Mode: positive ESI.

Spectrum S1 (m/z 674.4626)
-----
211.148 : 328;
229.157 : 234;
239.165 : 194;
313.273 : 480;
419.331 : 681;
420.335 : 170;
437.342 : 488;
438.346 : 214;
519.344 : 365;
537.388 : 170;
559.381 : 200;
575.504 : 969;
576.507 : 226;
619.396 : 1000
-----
Best ion formula, uncertain: C39H64NO8+. This ion alone may not settle the call. It comes off at 8.6 min.

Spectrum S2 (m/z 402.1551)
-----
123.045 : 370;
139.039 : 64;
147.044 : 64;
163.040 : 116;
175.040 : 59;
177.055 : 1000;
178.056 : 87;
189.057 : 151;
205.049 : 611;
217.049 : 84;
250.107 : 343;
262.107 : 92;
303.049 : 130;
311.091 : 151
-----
[M+H]+ of C21H23NO7, probably Puerins I-IV, CCN1C(=O)CCC1c1c(O)cc(O)c2c1OC(c1ccc(O)c(O)c1)C(O)C2. Likely class: Flavonoids. It comes off at 3.6 min.
Chance of each structure for C21H23NO7 [M+H]+: Puerins I-IV, CCN1C(=O)CCC1c1c(O)cc(O)c2c1OC(c1ccc(O)c(O)c1)C(O)C2: 89% | not listed: 11%

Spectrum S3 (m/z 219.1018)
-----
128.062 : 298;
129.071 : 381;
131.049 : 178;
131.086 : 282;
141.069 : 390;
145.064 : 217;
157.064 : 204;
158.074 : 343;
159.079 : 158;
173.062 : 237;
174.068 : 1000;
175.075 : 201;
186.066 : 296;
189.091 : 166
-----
Precursor loses CH2O to 189.091. Best ion formula, uncertain: C13H15O3+. This spectrum alone may not be enough to confirm it. It comes off at 4.3 min.

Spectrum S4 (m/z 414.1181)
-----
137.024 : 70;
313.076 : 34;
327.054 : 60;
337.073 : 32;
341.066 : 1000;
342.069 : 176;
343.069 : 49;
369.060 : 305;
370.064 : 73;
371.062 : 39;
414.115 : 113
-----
Precursor loses C2H7N to 369.060. Candidate ion formulas, none certain: C21H20NO8+ 0.89. If C21H20NO8+: peaks explained: 369.060 C19H13O8+, 341.066 C18H13O7+, 137.024 C7H5O3+. It comes off at 4.6 min.

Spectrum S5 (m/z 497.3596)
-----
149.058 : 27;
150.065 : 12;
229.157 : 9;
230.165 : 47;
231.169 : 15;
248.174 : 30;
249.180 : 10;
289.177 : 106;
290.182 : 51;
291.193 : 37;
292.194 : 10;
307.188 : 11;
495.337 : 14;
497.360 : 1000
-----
Likely formula C30H50O4 ([M+Na]+, ion C30H50NaO4+). This ion alone may not settle the call. It comes off at 8.1 min.

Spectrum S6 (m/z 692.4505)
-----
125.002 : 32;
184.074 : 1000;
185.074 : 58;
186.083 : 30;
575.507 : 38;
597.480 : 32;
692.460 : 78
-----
Best ion formula, uncertain: C35H67NO10P+. It comes off at 7.7 min.

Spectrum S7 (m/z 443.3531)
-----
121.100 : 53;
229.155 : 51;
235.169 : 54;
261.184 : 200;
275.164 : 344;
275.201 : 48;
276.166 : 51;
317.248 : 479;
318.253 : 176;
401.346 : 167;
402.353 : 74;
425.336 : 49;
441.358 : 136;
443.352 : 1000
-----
Best ion formula, uncertain: C29H47O3+. It comes off at 8.5 min.

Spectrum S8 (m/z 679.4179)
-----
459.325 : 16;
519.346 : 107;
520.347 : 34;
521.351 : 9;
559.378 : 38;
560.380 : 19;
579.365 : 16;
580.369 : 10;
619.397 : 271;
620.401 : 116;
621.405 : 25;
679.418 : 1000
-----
Precursor loses C2H4O2 to 619.397. Best ion formula, uncertain: C39H60NaO8+. It comes off at 8.6 min.

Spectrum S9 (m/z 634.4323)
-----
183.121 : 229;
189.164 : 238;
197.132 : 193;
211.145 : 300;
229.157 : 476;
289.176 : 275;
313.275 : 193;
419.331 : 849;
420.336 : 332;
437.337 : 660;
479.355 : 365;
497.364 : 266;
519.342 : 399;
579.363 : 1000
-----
Ion formula C36H60NO8+; adduct and structure open. This ion alone may not settle the call. It comes off at 7.7 min.

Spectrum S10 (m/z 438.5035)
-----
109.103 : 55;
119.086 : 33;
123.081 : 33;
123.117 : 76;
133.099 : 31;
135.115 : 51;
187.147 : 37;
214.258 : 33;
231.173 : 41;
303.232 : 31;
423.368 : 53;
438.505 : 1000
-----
Best ion formula, uncertain: C30H64N+. It comes off at 9.0 min.

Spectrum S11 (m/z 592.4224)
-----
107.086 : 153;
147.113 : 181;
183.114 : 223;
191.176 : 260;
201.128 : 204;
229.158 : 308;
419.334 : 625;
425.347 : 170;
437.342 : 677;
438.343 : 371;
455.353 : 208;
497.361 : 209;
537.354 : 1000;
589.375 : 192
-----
Small ions: 147.113 C6H15N2O2+. It comes off at 7.2 min.

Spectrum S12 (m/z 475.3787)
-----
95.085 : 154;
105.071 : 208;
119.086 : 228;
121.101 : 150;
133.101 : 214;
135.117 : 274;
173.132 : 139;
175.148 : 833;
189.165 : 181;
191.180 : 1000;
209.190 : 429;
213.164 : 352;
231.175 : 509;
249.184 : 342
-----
Likely formula C30H50O4 ([M+H]+, ion C30H51O4+). It comes off at 8.1 min.
Chance of each structure for C30H50O4 [M+H]+: CCC=CCC=CCC=CCC=CCCC(=O)OC(CCCCCC)CCCCCCC(=O)O: 46% | 9-[(Z)-tetradec-9-enoyl]oxyhexadeca-7,10,13-trienoic acid, CCC=CCC=CC(C=CCCCCCC(=O)O)OC(=O)CCCCCCCC=CCCCC: 24% | not listed: 30%

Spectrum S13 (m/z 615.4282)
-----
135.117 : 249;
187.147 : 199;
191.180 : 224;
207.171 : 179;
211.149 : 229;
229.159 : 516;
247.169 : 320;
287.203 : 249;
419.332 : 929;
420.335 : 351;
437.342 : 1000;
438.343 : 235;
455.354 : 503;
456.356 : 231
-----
Likely formula C37H58O7 ([M+H]+, ion C37H59O7+). This ion alone may not settle the call. It comes off at 8.3 min.

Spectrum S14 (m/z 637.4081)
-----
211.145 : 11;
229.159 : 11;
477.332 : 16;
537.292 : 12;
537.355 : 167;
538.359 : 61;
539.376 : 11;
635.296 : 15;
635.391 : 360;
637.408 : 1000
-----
Likely formula C37H58O7 ([M+Na]+, ion C37H58NaO7+). It comes off at 8.3 min.

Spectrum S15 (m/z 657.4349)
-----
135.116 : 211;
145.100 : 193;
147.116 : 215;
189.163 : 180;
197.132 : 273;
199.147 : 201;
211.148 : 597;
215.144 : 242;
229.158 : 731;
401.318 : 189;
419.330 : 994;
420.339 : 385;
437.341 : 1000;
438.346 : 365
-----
Best ion formula, uncertain: C39H61O8+. It comes off at 8.6 min.

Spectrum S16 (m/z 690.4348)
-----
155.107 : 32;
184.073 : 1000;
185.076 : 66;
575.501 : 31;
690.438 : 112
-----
Tentatively the lipid PS 29:2 (C35H64NO10P, [M+H]+). It comes off at 7.4 min.

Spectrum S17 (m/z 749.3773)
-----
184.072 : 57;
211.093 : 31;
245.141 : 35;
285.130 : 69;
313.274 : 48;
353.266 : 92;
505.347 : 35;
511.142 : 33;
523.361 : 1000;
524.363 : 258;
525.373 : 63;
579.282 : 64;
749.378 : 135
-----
Tentatively the lipid SQDG 25:1;O2 (C34H62O14S, [M+Na]+). This ion alone may not settle the call. It comes off at 7.5 min.

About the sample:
Source given for the study: food metagenome
MS platform: maXis
Method: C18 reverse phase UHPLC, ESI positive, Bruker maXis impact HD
Extract: ethanol-water (19:1)
Material: Tea_leaf_green
Food category: food_source_plant
Setting: solid material, frozen
Dataset: GFOP - Food - Beverage - Data set 1
Repository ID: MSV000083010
